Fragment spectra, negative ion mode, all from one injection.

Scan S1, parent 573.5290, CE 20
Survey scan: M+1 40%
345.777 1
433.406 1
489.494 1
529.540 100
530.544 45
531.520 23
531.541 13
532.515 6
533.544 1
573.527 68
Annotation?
Composition C38H69O3-; not identified further. A better scan would help confirm this. It comes off at 7.1 min.

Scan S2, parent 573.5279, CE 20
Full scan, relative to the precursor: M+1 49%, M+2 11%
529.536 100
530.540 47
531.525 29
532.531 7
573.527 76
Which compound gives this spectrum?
Likely formula C38H70O3 ([M-H]-, ion C38H69O3-). Class: Pyrans. Estimated probability 0.88. It comes off at 7.1 min.
Peaks:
529.536: C37H69O- (loss of CO2)
573.527: C38H69O3- precursor
Chance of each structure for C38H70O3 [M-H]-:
CCCCCCCCCCCCCCCCCCCCCCCCCCCCCCCCCc1cc(O)cc(=O)o1 (in silico), p=0.13
not listed, p=0.87

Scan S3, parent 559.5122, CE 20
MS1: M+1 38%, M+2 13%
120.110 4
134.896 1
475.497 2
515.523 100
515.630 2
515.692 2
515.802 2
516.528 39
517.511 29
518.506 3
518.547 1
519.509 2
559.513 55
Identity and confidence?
Reads as inorganic or metal-containing ion. A better scan would help confirm this. Estimated probability 0.78. It comes off at 6.9 min.

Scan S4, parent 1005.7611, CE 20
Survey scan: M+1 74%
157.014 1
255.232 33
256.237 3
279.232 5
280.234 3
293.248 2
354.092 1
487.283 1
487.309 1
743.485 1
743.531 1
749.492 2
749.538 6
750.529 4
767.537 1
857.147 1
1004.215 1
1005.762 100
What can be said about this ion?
Tentative composition C59H105O12-. Estimated probability 0.69. It comes off at 6.5 min.
Peaks:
255.232: C16H31O2-
279.232: C18H31O2-
293.248: C19H33O2-
487.309: C29H43O6-
743.531: C41H75O11-
750.529: C43H74O10-•
1005.762: C59H105O12- precursor
Chance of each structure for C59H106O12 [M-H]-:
CCCCCC=CCC=CCCCCCCCC(=O)OCC(COC1OC(C(=O)O)C(O)C(O)C1OC(=O)CCCCCCCCCCCCCCC)OC(=O)CCCCCCCCCCCCCCC, p=0.30
CCCCCC=CCC=CCCCCCCCC(=O)OC1C(OCC(COC(=O)CCCCCCCCCCCCCCC)OC(=O)CCCCCCCCCCCCCCC)OC(C(=O)O)C(O)C1O, p=0.14
not listed, p=0.56

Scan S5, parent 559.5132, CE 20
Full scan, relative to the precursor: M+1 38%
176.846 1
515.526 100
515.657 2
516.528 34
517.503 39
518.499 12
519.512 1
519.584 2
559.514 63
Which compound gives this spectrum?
Reads as inorganic or metal-containing ion. A better scan would help confirm this. Estimated probability 0.78. It comes off at 6.9 min.

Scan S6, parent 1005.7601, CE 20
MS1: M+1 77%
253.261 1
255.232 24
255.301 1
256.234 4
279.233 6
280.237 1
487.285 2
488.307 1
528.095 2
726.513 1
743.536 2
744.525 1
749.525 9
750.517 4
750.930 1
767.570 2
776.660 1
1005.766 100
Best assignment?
Tentative composition C59H105O12-. Estimated probability 0.69. It comes off at 6.5 min.
Peaks:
255.232: C16H31O2-
279.233: C18H31O2-
487.285: C32H39O4-
743.536: C41H75O11-
749.525: C43H73O10-
767.570: C44H79O10-
1005.766: C59H105O12- precursor
Chance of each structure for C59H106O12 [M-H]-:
CCCCCC=CCC=CCCCCCCCC(=O)OCC(COC1OC(C(=O)O)C(O)C(O)C1OC(=O)CCCCCCCCCCCCCCC)OC(=O)CCCCCCCCCCCCCCC, p=0.30
CCCCCC=CCC=CCCCCCCCC(=O)OC1C(OCC(COC(=O)CCCCCCCCCCCCCCC)OC(=O)CCCCCCCCCCCCCCC)OC(C(=O)O)C(O)C1O, p=0.14
not listed, p=0.56

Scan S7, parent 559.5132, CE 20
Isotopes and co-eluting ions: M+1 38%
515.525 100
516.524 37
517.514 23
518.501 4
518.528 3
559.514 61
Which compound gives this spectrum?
Reads as inorganic or metal-containing ion. A better scan would help confirm this. Estimated probability 0.78. It comes off at 6.9 min.

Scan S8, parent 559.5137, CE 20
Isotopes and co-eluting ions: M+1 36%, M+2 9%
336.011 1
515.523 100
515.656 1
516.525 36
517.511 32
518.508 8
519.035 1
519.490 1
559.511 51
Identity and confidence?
Tentative composition C37H67O3-. Estimated probability 0.69. It comes off at 6.9 min.
Peaks:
515.523: C36H67O- (loss of CO2)
559.511: C37H67O3- precursor

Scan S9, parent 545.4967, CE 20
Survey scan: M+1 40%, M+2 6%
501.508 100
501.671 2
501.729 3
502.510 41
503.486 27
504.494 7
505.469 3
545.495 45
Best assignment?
Likely formula C36H66O3 ([M-H]-, ion C36H65O3-). It comes off at 6.6 min.

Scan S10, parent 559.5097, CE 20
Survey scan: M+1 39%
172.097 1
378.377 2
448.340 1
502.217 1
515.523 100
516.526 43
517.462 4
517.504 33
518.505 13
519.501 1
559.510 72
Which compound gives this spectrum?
Tentative composition C37H67O3-. Estimated probability 0.69. It comes off at 6.9 min.
Peaks:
515.523: C36H67O- (loss of CO2)
517.462: C34H61O3- (loss of C3H6)
559.510: C37H67O3- precursor

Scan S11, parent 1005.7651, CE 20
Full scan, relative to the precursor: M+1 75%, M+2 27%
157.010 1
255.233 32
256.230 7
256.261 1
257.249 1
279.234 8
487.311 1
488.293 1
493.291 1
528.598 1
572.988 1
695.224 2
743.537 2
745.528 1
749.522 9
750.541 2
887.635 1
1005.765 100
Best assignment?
Tentative composition C59H105O12-. Estimated probability 0.69. It comes off at 6.5 min.
Peaks:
255.233: C16H31O2-
279.234: C18H31O2-
749.522: C43H73O10-
1005.765: C59H105O12- precursor

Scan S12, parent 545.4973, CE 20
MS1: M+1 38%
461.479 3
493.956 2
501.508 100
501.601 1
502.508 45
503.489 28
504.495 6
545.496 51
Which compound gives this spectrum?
Likely formula C36H66O3 ([M-H]-, ion C36H65O3-). It comes off at 6.7 min.

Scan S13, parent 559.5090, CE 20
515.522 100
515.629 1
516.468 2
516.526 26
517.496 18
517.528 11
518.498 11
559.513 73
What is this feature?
Tentative composition C37H67O3-. Estimated probability 0.69. It comes off at 6.9 min.
Peaks:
515.522: C36H67O- (loss of CO2)
559.513: C37H67O3- precursor

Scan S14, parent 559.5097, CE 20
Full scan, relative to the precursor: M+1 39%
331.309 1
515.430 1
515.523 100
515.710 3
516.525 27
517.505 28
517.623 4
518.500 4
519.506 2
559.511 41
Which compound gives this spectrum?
Tentative composition C37H67O3-. Estimated probability 0.69. It comes off at 6.9 min.
Peaks:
515.523: C36H67O- (loss of CO2)
559.511: C37H67O3- precursor

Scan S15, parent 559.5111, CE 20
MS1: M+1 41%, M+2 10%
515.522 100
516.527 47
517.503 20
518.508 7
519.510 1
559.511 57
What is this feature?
Tentative composition C37H67O3-. Estimated probability 0.69. It comes off at 6.9 min.
Peaks:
515.522: C36H67O- (loss of CO2)
559.511: C37H67O3- precursor

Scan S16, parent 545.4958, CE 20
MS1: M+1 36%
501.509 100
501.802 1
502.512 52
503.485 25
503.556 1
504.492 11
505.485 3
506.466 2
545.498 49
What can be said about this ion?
Likely formula C36H66O3 ([M-H]-, ion C36H65O3-). It comes off at 6.7 min.

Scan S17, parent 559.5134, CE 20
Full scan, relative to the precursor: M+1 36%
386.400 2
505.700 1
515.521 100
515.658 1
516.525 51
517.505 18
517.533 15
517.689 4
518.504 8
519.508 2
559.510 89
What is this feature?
Tentative composition C37H67O3-. Estimated probability 0.69. It comes off at 6.9 min.
Peaks:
515.521: C36H67O- (loss of CO2)
559.510: C37H67O3- precursor

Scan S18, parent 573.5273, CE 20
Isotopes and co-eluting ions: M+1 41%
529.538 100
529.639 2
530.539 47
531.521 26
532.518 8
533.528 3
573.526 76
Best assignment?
Likely formula C38H70O3 ([M-H]-, ion C38H69O3-). Class: Pyrans. Estimated probability 0.88. It comes off at 7.1 min.
Peaks:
529.538: C37H69O- (loss of CO2)
573.526: C38H69O3- precursor
Chance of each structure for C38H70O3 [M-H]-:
CCCCCCCCCCCCCCCCCCCCCCCCCCCCCCCCCc1cc(O)cc(=O)o1 (in silico), p=0.13
not listed, p=0.87

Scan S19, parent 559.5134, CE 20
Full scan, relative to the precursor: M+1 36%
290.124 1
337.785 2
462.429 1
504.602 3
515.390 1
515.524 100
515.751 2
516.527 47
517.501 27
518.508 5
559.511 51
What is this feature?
Tentative composition C37H67O3-. It comes off at 6.9 min.

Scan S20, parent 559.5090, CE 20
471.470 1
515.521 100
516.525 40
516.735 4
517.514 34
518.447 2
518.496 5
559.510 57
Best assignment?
Tentative composition C37H67O3-. Estimated probability 0.69. It comes off at 6.9 min.
Peaks:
515.521: C36H67O- (loss of CO2)
559.510: C37H67O3- precursor

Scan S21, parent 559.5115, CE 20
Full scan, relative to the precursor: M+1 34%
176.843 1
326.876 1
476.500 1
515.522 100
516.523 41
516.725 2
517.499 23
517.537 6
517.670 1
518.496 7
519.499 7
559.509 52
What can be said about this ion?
Tentative composition C37H67O3-. Estimated probability 0.69. It comes off at 6.9 min.
Peaks:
515.522: C36H67O- (loss of CO2)
517.499: C35H65O2- (loss of C2H2O)
559.509: C37H67O3- precursor

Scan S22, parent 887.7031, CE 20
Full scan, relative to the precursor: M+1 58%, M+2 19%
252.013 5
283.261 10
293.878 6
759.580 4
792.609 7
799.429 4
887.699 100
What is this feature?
Tentative composition C54H95O9-. It comes off at 6.7 min.

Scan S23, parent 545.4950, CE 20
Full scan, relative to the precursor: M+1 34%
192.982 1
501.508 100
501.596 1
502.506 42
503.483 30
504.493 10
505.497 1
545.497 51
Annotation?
Likely formula C36H66O3 ([M-H]-, ion C36H65O3-). It comes off at 6.6 min.

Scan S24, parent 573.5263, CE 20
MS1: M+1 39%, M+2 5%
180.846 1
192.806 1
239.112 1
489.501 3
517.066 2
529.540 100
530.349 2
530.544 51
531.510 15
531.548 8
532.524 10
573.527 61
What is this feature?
Composition C38H69O3-; not identified further. A better scan would help confirm this. It comes off at 7.0 min.

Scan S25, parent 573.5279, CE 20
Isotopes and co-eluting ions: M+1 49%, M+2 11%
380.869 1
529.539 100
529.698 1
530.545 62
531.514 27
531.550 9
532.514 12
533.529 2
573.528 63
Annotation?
Composition C38H69O3-; not identified further. A better scan would help confirm this. It comes off at 7.1 min.

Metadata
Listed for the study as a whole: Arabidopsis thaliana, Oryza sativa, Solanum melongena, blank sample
MS platform: Waters XEVO-G2QTOF
Data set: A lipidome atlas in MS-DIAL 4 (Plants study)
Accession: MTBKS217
